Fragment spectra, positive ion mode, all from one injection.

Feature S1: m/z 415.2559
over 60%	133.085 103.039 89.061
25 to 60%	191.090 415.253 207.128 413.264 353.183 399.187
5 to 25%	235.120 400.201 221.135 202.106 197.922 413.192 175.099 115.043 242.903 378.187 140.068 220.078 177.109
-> Best ion formula, uncertain: C18H39O10+. A better scan would help confirm this. Some main peaks are unassigned, so the spectrum may be mixed. Retention time: 136 s.

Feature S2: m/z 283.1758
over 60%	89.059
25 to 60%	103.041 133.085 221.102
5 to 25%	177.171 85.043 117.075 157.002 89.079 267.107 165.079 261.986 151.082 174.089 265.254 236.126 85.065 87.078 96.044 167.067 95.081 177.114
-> [M+H]+ of C12H26O7; best candidate, uncertain: Hexaethylene glycol, OCCOCCOCCOCCOCCOCCO. Retention time: 135 s.

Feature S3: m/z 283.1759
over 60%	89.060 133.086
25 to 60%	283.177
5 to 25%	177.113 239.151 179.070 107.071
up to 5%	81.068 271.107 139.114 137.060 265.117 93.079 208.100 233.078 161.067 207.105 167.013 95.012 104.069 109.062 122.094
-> Likely Hexaethylene glycol, OCCOCCOCCOCCOCCOCCO (C12H26O7, [M+H]+). (p = 0.81). Retention time: 143 s.
Fragment ions: 89.060: C4H9O2+ (piece *CCOCCO); 133.086: C6H13O3+ (piece *CCOCCOCCO); 177.113: C8H17O4+ (piece *CCOCCOCCOCCO); 283.177: C12H27O7+ precursor
Structure candidates for C12H26O7 [M+H]+, most likely first: Hexaethylene glycol, OCCOCCOCCOCCOCCOCCO (81%); something else (19%)

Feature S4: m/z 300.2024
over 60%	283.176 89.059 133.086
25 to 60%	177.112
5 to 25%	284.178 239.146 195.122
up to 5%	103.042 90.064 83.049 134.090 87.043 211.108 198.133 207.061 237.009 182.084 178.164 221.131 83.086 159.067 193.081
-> Likely Hexaethylene glycol, OCCOCCOCCOCCOCCOCCO (C12H26O7, [M+NH4]+). (p = 0.80). Retention time: 142 s.
Fragment ions: 89.059: C4H9O2+ (piece *CCOCCO); 133.086: C6H13O3+ (piece *CCOCCOCCO); 195.122: C8H19O5+ (piece *OCCOCCOCCOCCO); 283.176: C12H27O7+ (loss of NH3)
Structure candidates for C12H26O7 [M+NH4]+, most likely first: Hexaethylene glycol, OCCOCCOCCOCCOCCOCCO (80%); something else (20%)

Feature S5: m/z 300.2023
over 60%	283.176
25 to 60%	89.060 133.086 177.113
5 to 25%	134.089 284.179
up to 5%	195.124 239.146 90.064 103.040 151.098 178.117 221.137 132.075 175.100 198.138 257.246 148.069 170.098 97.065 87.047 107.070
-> [M+NH4]+ of C12H26O7; best candidate, uncertain: Hexaethylene glycol, OCCOCCOCCOCCOCCOCCO. A better scan would help confirm this. (p = 0.54). Retention time: 143 s.
Fragment ions: 89.060: C4H9O2+; 133.086: C6H13O3+; 283.176: C12H27O7+ (loss of NH3)
Structure candidates for C12H26O7 [M+NH4]+, most likely first: Hexaethylene glycol, OCCOCCOCCOCCOCCOCCO (54%); something else (46%)

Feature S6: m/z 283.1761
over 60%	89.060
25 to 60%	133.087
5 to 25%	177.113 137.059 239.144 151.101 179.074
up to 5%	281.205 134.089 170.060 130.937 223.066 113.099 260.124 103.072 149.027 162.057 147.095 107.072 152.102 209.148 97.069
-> [M+H]+ of C12H26O7; best candidate, uncertain: Hexaethylene glycol, OCCOCCOCCOCCOCCOCCO. A better scan would help confirm this. (p = 0.52). Retention time: 144 s.
Fragment ions: 89.060: C4H9O2+; 177.113: C8H17O4+
Structure candidates for C12H26O7 [M+H]+, most likely first: Hexaethylene glycol, OCCOCCOCCOCCOCCOCCO (52%); something else (48%)

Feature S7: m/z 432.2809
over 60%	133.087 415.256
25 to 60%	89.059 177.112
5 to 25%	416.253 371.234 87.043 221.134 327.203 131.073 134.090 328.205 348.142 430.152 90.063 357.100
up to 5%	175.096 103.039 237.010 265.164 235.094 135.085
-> Composition C18H42NO10+; not identified further. Another ion of the same compound would help confirm this. Retention time: 139 s.

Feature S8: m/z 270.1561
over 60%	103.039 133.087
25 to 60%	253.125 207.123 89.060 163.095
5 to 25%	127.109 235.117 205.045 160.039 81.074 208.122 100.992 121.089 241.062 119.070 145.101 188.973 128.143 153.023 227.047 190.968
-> Small ions: 145.101 C11H13+, 119.070 C5H11O3+, 89.060 C4H9O2+. Possible markers: 89.060 (polyethylene glycol unit). Retention time: 132 s.

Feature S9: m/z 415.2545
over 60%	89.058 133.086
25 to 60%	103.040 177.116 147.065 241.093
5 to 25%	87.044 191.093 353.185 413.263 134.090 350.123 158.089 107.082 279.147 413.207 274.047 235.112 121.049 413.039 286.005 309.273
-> Best ion formula, uncertain: C18H39O10+. Some main peaks are unassigned, so the spectrum may be mixed. Retention time: 138 s.

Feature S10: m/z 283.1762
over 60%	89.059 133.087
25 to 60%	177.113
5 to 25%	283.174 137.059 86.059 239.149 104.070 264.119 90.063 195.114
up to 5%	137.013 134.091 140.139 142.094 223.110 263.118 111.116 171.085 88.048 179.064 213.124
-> [M+H]+ of C12H26O7; best candidate, uncertain: Hexaethylene glycol, OCCOCCOCCOCCOCCOCCO. A better scan would help confirm this. (p = 0.52). Retention time: 141 s.
Fragment ions: 89.059: C4H9O2+; 133.087: C6H13O3+; 137.059: C8H9O2+; 177.113: C8H17O4+; 239.149: C10H23O6+ (loss of C2H4O); 283.174: C12H27O7+ precursor
Structure candidates for C12H26O7 [M+H]+, most likely first: Hexaethylene glycol, OCCOCCOCCOCCOCCOCCO (52%); something else (48%)

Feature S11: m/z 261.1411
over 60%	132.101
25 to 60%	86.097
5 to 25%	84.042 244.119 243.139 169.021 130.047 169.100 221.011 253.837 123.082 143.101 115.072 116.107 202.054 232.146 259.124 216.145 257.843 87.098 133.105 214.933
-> Small ions: 116.107 C6H14NO+, 86.097 C5H12N+. Possible markers: 86.097 (leucine or isoleucine immonium). Retention time: 117 s.

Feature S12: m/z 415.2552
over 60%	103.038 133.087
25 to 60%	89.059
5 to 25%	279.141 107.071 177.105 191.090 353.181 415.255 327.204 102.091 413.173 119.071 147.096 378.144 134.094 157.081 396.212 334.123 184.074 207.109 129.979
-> Likely Nonaethylene glycol, OCCOCCOCCOCCOCCOCCOCCOCCOCCO (C18H38O10, [M+H]+). A better scan would help confirm this. (p = 0.87). Retention time: 137 s.
Fragment ions: 89.059: C4H9O2+ (piece *CCOCCO); 103.038: C4H7O3+; 107.071: C4H11O3+ (piece *OCCOCCO); 119.071: C5H11O3+ (piece *COCCOCCO); 133.087: C6H13O3+ (piece *CCOCCOCCO); 184.074: C9H12O4+•; 353.181: C15H29O9+ (loss of C3H10O); 415.255: C18H39O10+ precursor
Structure candidates for C18H38O10 [M+H]+, most likely first: Nonaethylene glycol, OCCOCCOCCOCCOCCOCCOCCOCCOCCO (87%); something else (13%)

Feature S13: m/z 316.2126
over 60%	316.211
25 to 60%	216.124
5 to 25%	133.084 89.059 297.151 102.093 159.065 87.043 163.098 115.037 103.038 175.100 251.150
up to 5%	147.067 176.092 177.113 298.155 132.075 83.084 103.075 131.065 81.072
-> Likely formula C16H29NO5 ([M+H]+, ion C16H30NO5+). A better scan would help confirm this. (p = 0.70). Retention time: 140 s.
Fragment ions: 87.043: C4H7O2+; 89.059: C4H9O2+; 103.038: C4H7O3+; 103.075: C5H11O2+; 147.067: C9H9NO+•; 159.065: C7H11O4+; 176.092: C7H14NO4+; 177.113: C8H17O4+; 216.124: C10H18NO4+; 316.211: C16H30NO5+ precursor
Structure candidates for C16H29NO5 [M+H]+, most likely first: COC(=O)CCC(=O)OCCN1C(C)(C)CC(O)CC1(C)C (24%); C=C(CC(=O)OC)OOCCN1C(C)(C)CC(O)CC1(C)C (14%); something else (62%)

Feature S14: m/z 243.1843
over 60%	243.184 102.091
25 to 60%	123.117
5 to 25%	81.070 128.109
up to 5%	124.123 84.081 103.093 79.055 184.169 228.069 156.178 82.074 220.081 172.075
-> Small ions: 123.117 C9H15+, 81.070 C6H9+. Retention time: 144 s.

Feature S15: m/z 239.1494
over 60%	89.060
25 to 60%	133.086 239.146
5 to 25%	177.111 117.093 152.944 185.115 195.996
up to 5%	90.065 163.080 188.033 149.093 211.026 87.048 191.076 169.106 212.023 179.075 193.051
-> [M+H]+ of C10H22O6; best candidate, uncertain: pentaethylene glycol, OCCOCCOCCOCCOCCO. (p = 0.52). Retention time: 132 s.
Fragment ions: 89.060: C4H9O2+; 133.086: C6H13O3+
Structure candidates for C10H22O6 [M+H]+, most likely first: pentaethylene glycol, OCCOCCOCCOCCOCCO (52%); something else (48%)

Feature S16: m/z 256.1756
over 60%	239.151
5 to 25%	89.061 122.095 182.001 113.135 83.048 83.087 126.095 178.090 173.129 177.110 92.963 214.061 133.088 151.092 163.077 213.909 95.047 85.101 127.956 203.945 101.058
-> Best ion formula, uncertain: C10H26NO6+. A better scan would help confirm this. Retention time: 129 s.

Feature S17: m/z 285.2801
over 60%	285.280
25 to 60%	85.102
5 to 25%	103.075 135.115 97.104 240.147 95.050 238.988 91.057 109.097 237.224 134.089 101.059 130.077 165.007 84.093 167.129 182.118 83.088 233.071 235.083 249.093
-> Composition C18H37O2+; not identified further. A better scan would help confirm this. Some main peaks are unassigned, so the spectrum may be mixed. Retention time: 114 s.

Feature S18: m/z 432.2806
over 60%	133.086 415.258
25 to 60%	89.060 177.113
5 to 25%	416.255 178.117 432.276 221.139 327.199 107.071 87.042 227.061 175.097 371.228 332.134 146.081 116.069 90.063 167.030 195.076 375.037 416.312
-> [M+NH4]+ of C18H38O10; best candidate, uncertain: Nonaethylene glycol, OCCOCCOCCOCCOCCOCCOCCOCCOCCO. Another ion of the same compound would help confirm this. (p = 0.56). Retention time: 139 s.
Fragment ions: 89.060: C4H9O2+; 107.071: C4H11O3+; 133.086: C6H13O3+; 175.097: C8H15O4+; 177.113: C8H17O4+; 221.139: C10H21O5+; 371.228: C16H35O9+ (loss of C2H7NO); 432.276: C18H42NO10+ precursor

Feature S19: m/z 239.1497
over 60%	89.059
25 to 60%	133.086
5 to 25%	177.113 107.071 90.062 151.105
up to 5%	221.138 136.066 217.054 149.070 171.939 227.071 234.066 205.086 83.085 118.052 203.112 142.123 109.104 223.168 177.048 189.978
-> Likely pentaethylene glycol, OCCOCCOCCOCCOCCO (C10H22O6, [M+H]+). (p = 0.86). Retention time: 133 s.
Fragment ions: 89.059: C4H9O2+ (piece *CCOCCO); 107.071: C4H11O3+ (piece *OCCOCCO); 133.086: C6H13O3+ (piece *CCOCCOCCO); 177.113: C8H17O4+ (piece *CCOCCOCCOCCO); 221.138: C10H21O5+ (loss of H2O)
Structure candidates for C10H22O6 [M+H]+, most likely first: pentaethylene glycol, OCCOCCOCCOCCOCCO (86%); something else (14%)

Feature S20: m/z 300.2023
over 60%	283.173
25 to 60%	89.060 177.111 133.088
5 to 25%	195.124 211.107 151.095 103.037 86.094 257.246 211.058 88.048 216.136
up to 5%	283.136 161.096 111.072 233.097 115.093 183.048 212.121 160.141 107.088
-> Best ion formula, uncertain: C12H30NO7+. Retention time: 144 s.

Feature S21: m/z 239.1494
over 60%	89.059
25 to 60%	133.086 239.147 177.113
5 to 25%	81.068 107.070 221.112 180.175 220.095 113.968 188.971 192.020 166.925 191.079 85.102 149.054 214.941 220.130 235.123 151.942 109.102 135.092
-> [M+H]+ of C10H22O6; a weak lead is pentaethylene glycol, OCCOCCOCCOCCOCCO or something close to it. (p = 0.61). Retention time: 131 s.
Fragment ions: 85.102: C6H13+; 89.059: C4H9O2+; 107.070: C4H11O3+; 109.102: C8H13+; 133.086: C6H13O3+; 239.147: C10H23O6+ precursor
Structure candidates for C10H22O6 [M+H]+, most likely first: pentaethylene glycol, OCCOCCOCCOCCOCCO (43%); something else (57%)

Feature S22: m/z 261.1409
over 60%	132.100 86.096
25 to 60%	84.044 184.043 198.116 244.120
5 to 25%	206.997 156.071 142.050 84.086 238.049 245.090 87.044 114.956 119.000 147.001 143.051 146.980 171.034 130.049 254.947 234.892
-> No annotation. Retention time: 117 s.

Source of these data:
Species: Homo sapiens
Instrument: maXis
Study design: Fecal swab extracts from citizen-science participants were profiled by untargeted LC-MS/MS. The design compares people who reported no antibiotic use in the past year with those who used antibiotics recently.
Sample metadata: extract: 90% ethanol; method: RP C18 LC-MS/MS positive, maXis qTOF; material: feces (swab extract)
Project: AMG 500 antibiotics 09222016
